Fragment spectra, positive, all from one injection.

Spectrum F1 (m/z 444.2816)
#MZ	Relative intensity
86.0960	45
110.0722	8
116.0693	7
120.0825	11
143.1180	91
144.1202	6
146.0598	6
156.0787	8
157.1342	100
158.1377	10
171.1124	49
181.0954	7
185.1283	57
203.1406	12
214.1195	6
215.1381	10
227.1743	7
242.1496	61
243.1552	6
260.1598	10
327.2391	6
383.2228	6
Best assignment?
Ion C20H38N5O6+, likely [M+H]+ of C20H37N5O6; structure open. Likely class: Polypeptides. (p = 0.88). Retention time: 3.1 min.
Peaks:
327.2391 C16H31N4O3+
260.1598 C11H22N3O4+
242.1496 C11H20N3O3+
214.1195 C9H16N3O3+
185.1283 C9H17N2O2+
171.1124 C8H15N2O2+
157.1342 C8H17N2O+
146.0598 C9H8NO+
143.1180 C7H15N2O+
86.0960 C5H12N+

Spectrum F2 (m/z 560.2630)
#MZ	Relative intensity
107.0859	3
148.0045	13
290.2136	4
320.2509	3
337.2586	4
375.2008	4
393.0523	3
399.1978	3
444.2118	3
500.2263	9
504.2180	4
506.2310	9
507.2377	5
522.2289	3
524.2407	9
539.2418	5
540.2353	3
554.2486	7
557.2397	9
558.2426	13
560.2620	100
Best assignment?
Neutral losses: 2 H2O to 524.2407, 3 H2O to 506.2310. By mass alone: 107.0859 C8H11+. Retention time: 4.6 min.

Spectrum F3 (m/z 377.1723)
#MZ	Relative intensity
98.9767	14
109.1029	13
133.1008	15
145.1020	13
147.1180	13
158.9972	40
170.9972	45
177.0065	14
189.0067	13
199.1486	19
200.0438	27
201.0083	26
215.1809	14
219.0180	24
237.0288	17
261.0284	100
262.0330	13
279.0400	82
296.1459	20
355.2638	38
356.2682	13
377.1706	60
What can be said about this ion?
By mass alone: 133.1008 C10H13+. Retention time: 4.8 min.

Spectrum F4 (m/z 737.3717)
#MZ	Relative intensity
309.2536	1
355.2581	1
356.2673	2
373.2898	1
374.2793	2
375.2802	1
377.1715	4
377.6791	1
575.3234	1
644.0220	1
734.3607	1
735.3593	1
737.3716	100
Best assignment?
Ion formula probably C36H58NaO14+. This ion alone may not settle the call. Retention time: 4.8 min.

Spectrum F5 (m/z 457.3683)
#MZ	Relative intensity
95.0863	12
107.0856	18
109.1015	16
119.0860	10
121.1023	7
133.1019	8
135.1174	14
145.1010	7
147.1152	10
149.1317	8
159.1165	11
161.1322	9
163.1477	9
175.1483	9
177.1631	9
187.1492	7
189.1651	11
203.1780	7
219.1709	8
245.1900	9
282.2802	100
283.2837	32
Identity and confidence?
Ion C30H49O3+, likely [M+H]+ of C30H48O3; structure open. Much of the strong signal is not assigned to this ion. Retention time: 6.5 min.

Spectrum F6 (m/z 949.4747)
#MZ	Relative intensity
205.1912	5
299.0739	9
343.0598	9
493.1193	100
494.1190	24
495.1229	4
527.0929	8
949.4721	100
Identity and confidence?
[M+Na]+ of C47H74O18; a weak lead is CC1(C)CCC2(C(=O)O)CCC3(C)C(=CCC4C5(C)CCC(OC6OC(C(=O)O)C(O)C(OC7OCC(O)C(O)C7O)C6OC6OC(CO)C(O)C(O)C6O)C(C)(C)C5CCC43C)C2C1 or something close to it. (p = 0.52). Retention time: 5.6 min.
Structure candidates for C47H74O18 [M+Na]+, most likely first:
CC1(C)CCC2(C(=O)O)CCC3(C)C(=CCC4C5(C)CCC(OC6OC(C(=O)O)C(O)C(OC7OCC(O)C(O)C7O)C6OC6OC(CO)C(O)C(O)C6O)C(C)(C)C5CCC43C)C2C1 (43%)
Durupcoside B, CC1(C)CCC2(C(=O)O)CCC3(C)C(=CCC4C5(C)CCC(OC6OC(C(=O)O)C(O)C(OC7OC(CO)C(O)C(O)C7O)C6OC6OCC(O)C(O)C6O)C(C)(C)C5CCC43C)C2C1 (6%)
Durupcoside A, CC1(C)CCC2(C(=O)O)CCC3(C)C(=CCC4C5(C)CCC(OC6OC(C(=O)O)C(OC7OC(CO)C(O)C7O)C(O)C6OC6OC(CO)C(O)C(O)C6O)C(C)(C)C5CCC43C)C2C1 (6%)
CC1(C)CCC2(C(=O)O)CCC3(C)C(=CCC4C5(C)CCC(OC6OC(C(=O)O)C(OC7OC(CO)C(O)C7O)C(OC7OC(CO)C(O)C(O)C7O)C6O)C(C)(C)C5CCC43C)C2C1 (5%)
CC1(C)CCC2(C(=O)O)CCC3(C)C(=CCC4C5(C)CCC(OC6OC(C(=O)O)C(OC7OCC(O)C(O)C7O)C(O)C6OC6OC(CO)C(O)C(O)C6O)C(C)(C)C5CCC43C)C2C1 (5%)
something else (35%)
Peaks:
949.4721 precursor
343.0598 C21H11O5+
299.0739 C11H16NaO8+

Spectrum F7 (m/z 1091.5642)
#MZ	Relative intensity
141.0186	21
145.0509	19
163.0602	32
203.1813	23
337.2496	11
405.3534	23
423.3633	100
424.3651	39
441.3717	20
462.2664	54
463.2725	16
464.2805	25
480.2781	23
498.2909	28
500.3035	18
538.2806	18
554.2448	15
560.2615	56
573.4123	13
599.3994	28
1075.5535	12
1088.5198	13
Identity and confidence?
[M+H]+ of C53H86O23; a weak lead is CC1(C)CC2C3=CCC4C5(C)CCC(OC6OC(C(=O)O)C(O)C(O)C6OC6OC(CO)C(O)C(O)C6OC6OC(CO)C(O)C(O)C6O)C(C)(CO)C5CCC4(C)C3(C)CCC2(C)CC1OC1OCC(O)C(O)C1O or something close to it. Retention time: 4.5 min.

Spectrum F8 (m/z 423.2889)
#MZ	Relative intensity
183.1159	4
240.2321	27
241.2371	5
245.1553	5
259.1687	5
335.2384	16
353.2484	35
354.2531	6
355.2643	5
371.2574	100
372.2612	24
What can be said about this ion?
Ion formula probably C20H43N2O5S+. Retention time: 5.3 min.

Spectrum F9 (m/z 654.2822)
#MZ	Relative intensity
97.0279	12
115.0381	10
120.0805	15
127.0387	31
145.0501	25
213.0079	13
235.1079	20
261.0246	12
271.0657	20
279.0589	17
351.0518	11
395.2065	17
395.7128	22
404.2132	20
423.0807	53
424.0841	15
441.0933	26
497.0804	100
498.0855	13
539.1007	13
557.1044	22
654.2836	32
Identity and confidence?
By mass alone: 127.0387 C6H7O3+, 120.0805 C8H10N+. Retention time: 3.9 min.

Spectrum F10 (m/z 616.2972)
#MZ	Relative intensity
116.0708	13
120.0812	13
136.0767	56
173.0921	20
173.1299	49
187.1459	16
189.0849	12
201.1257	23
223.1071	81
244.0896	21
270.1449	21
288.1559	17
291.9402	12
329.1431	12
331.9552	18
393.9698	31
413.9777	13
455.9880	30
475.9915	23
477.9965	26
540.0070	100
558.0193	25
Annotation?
Ion formula probably C30H42N5O9+. Retention time: 3.6 min.

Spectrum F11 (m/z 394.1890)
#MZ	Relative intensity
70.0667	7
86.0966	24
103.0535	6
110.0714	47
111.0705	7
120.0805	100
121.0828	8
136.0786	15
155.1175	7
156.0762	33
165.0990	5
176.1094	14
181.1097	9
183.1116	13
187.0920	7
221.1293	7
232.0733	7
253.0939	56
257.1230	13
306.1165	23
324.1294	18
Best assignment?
By mass alone: 155.1175 C8H15N2O+, 120.0805 C8H10N+, 110.0714 C5H8N3+, 86.0966 C5H12N+. Retention time: 3.2 min.

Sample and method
Species: Acinonyx jubatus
Instrument: maXis
This injection: health: healthy; treatment: Special Beef diet; material: feces
Study: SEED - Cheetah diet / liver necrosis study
Keywords: cheetah, liver, diet, food, fecal
Repository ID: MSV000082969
